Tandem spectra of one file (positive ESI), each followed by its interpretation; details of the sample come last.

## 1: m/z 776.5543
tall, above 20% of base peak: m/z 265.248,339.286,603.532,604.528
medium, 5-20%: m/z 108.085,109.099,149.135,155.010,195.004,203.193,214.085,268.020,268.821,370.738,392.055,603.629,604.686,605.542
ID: Formula: undetermined. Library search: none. It comes off at 7.7 min.

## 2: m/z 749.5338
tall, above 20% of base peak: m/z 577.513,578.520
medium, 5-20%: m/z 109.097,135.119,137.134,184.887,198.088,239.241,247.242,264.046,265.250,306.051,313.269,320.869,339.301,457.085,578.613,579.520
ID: Best ion formula, uncertain: C40H78O10P+. It comes off at 7.6 min.
Assigned peaks: 137.134 C10H17+; 247.242 C18H31+; 339.301 C25H39+

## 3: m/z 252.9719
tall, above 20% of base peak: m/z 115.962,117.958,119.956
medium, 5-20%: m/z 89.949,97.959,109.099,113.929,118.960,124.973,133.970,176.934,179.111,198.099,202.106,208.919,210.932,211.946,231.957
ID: Reads as inorganic or metal-containing ion. A better scan would help confirm this. Estimated probability 0.73. It comes off at 8.1 min.

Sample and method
Mass spectrometer: maXis
Study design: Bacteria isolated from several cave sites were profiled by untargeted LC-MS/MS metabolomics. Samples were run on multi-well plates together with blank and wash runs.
Run type: blank
Title: Cave Bacteria Metabolic Profiling
